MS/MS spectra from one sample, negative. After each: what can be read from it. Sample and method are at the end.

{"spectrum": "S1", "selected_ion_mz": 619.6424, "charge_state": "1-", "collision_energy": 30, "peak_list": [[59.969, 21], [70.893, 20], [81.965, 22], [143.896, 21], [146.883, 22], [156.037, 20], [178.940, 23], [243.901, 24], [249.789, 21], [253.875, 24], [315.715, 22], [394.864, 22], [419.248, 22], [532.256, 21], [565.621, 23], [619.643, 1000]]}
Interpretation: Reads as inorganic or metal-containing ion. Retention time: 27.3 min.

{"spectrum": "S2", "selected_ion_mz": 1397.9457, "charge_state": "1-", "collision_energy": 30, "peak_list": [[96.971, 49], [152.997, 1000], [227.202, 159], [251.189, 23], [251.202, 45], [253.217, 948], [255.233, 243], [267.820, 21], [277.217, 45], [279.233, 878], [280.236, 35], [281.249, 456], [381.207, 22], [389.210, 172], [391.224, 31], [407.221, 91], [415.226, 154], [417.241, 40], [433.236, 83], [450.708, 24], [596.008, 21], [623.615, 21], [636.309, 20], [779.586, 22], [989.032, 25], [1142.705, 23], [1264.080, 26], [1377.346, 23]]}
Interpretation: Fragment formulas: 281.249 C18H33O2-, 279.233 C18H31O2-, 253.217 C16H29O2-, 152.997 C3H6O5P-. A weak lead: CL 68:5, C77H140O17P2, [M-H]-. Retention time: 27.5 min.

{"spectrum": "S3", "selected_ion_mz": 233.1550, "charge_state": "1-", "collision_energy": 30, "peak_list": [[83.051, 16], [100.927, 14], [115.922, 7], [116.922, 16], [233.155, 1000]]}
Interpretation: Composition C15H21O2-; not identified further. Retention time: 27.4 min.

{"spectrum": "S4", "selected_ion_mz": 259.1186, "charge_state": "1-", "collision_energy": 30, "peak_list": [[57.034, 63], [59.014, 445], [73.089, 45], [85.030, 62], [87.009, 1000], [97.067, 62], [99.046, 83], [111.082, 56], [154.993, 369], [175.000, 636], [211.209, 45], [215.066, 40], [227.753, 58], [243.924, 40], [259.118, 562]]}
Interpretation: Tentative composition C12H19O6-. The spectrum may be mixed. Retention time: 27.7 min.

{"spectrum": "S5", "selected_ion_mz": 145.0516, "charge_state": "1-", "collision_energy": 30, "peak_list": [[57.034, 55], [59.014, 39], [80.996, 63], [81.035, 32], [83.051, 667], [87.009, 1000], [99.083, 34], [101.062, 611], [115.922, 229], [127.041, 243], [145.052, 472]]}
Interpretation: Neutral losses: H2O to 127.041, CO2 to 101.062. Main product ions: 127.041 C6H7O3-, 101.062 C5H9O2-, 87.009 C3H3O3-, 83.051 C5H7O-, 57.034 C3H5O-. Tentative composition C6H9O4-. Retention time: 27.2 min.

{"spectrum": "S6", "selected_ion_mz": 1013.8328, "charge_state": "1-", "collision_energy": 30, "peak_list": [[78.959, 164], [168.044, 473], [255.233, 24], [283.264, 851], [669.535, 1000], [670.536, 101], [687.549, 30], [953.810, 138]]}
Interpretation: Neutral losses: C2H4O2 to 953.810. Likely formula C57H113N2O7P ([M+HCOO]-, ion C58H114N2O9P-). Likely class: Sphingolipids. Retention time: 27.6 min.
Candidates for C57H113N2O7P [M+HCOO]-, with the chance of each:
CCCCCCCCCCCCCC=CC(OC(=O)CCCCCCCCCCCCCCCCC)C(COP(=O)([O-])OCC[N+](C)(C)C)NC(=O)CCCCCCCCCCCCCCC 23%
CCCCCCCCCCCC=CC(OC(=O)CCCCCCCCCCCCCCCCC)C(COP(=O)([O-])OCC[N+](C)(C)C)NC(=O)CCCCCCCCCCCCCCCCC 11%
CCCCCCCCCCCCC=CC(OC(=O)CCCCCCCCCCCCCCCCC)C(COP(=O)([O-])OCC[N+](C)(C)C)NC(=O)CCCCCCCCCCCCCCCC 3%
other 63%

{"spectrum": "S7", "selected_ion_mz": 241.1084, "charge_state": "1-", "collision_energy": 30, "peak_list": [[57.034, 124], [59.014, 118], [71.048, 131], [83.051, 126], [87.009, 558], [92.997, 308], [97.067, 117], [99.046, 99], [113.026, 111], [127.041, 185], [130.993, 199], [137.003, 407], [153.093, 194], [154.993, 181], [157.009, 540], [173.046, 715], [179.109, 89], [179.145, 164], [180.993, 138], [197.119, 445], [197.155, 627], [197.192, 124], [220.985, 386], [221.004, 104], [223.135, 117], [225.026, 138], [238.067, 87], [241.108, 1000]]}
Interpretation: Neutral losses: CO2 to 197.119, C5H8 to 173.046. Tentative composition C12H17O5-. This spectrum alone may not be enough to confirm it. The spectrum may be mixed. Retention time: 27.3 min.

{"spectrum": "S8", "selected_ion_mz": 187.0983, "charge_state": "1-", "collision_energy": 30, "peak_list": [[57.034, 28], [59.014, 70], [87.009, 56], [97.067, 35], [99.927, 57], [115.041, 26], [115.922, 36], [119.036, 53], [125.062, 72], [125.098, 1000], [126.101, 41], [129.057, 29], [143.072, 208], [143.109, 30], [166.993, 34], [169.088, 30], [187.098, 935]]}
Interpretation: Fragment formulas: 143.072 C7H11O3-, 125.098 C8H13O-, 125.062 C7H9O2-, 119.036 C4H7O4-, 87.009 C3H3O3-, 59.014 C2H3O2-. Likely formula C9H16O4 ([M-H]-, ion C9H15O4-). Retention time: 27.2 min.
Candidates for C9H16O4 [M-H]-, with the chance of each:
Azelaic acid, O=C(O)CCCCCCCC(=O)O 17%
Aspinonene, CC(O)C=CC(O)(CO)C1OC1C 4%
other 79%

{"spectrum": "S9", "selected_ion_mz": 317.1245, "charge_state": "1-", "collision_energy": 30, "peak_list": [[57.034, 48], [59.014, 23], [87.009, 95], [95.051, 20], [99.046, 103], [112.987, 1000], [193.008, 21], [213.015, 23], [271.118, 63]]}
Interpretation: Composition C14H21O8-; not identified further. This scan alone may not settle the call. The spectrum may be mixed. Retention time: 27.2 min.

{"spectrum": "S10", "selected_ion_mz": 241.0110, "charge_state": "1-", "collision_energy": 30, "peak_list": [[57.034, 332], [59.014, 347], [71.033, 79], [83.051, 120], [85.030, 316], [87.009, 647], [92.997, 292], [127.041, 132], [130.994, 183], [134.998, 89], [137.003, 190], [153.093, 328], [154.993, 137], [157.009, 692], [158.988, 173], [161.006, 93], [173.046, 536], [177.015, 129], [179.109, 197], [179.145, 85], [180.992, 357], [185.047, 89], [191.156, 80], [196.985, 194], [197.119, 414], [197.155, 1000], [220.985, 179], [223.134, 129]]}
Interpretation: Tentative composition C6H4F7O2-. This spectrum alone may not be enough to confirm it. The spectrum may be mixed. Retention time: 27.5 min.

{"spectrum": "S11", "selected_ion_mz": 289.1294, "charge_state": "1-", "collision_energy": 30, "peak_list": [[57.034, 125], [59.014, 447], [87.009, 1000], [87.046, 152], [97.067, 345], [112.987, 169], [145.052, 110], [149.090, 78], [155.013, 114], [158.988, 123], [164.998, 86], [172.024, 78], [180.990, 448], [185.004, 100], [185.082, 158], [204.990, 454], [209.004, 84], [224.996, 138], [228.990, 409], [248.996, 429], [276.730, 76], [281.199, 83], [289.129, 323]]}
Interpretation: Fragment formulas: 97.067 C6H9O-, 87.009 C3H3O3-, 59.014 C2H3O2-. Tentative composition C13H21O7-. Retention time: 27.5 min.

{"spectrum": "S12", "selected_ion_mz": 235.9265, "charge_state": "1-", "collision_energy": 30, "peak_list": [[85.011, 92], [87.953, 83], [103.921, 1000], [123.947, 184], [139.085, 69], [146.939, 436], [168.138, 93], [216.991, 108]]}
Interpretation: Reads as inorganic or metal-containing ion. Retention time: 27.6 min.

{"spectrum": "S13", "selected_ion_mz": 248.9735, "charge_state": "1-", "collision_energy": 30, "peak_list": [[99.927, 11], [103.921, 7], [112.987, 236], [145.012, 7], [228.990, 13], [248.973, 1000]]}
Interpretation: Reads as inorganic or metal-containing ion. Retention time: 27.5 min.

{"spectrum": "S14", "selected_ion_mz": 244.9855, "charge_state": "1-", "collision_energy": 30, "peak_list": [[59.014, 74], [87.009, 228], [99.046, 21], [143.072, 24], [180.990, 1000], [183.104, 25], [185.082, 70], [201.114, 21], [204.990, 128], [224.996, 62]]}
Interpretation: Tentative formulas, best first: C8H6O7P-, score 0.83. If right, neutral C8H7O7P, [M-H]-. If C8H6O7P-: peaks explained: 87.009 C3H3O3-, 59.014 C2H3O2-. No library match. Retention time: 27.4 min.

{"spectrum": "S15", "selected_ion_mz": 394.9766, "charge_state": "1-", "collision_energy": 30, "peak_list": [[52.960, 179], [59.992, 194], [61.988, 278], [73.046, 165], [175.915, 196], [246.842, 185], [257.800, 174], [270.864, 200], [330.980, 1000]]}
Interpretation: Reads as inorganic or metal-containing ion. Retention time: 27.1 min.

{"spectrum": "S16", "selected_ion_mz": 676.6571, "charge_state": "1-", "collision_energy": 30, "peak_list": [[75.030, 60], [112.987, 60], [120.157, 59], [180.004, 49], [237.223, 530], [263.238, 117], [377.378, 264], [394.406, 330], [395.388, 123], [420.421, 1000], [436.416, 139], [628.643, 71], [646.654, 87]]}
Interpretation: Fragments: 420.421 C28H54NO-, 394.406 C26H52NO-, 237.223 C16H29O-. A weak lead: Cer 44:1;O2, C44H87NO3, [M-H]-. Retention time: 27.2 min.

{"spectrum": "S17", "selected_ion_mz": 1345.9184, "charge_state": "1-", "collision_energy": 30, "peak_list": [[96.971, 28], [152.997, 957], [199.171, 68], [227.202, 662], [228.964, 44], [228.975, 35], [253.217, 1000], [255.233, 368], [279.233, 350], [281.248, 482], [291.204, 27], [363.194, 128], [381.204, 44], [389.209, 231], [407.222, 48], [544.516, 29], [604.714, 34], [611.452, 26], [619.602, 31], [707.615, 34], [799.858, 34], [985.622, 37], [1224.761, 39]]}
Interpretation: Assigned ions: 281.248 C18H33O2-, 279.233 C18H31O2-, 255.233 C16H31O2-, 253.217 C16H29O2-, 227.202 C14H27O2-, 152.997 C3H6O5P-. A weak lead: CL 64:3, C73H136O17P2, [M-H]-. Retention time: 27.4 min.

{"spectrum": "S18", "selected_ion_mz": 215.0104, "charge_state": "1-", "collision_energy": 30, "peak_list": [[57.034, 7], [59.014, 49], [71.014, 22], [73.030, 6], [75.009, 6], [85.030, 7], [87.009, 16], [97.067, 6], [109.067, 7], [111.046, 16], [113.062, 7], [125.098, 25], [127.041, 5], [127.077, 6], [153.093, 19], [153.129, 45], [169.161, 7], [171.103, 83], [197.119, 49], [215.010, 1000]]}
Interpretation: Fragments with one fitting formula: 87.009 C3H3O3-, 85.030 C4H5O2-, 75.009 C2H3O3-, 73.030 C3H5O2-, 71.014 C3H3O2-, 59.014 C2H3O2-, 57.034 C3H5O-. No formula scored well. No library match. The spectrum may be mixed. Retention time: 27.2 min.

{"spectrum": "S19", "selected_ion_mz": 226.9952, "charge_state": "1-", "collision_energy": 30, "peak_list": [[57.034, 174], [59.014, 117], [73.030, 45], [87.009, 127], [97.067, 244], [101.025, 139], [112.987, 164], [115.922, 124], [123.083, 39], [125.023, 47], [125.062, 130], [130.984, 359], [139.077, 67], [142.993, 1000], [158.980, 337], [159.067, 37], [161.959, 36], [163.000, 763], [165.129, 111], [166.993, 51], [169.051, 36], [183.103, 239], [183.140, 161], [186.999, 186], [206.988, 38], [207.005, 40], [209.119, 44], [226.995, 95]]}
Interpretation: Fragments: 163.000 C4HF6-, 142.993 C4F5-, 112.987 C2F3O2-. Composition C5H2F7O2-; not identified further. The spectrum may be mixed. Retention time: 27.1 min.

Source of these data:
Species: Homo sapiens
Acquired on: Thermo Q Exactive Orbitrap
Sample: extract: methanol/MTBE/water lipid extraction (upper MTBE phase); strain: MiaPaCa-2; material: pancreatic cancer cells; chromatography: Reversed phase; Cadenza CD-C18 HPLC column (3.0 μm) 2.0 mm i.d. x 150 mm length (Imtakt, CD025)
Project: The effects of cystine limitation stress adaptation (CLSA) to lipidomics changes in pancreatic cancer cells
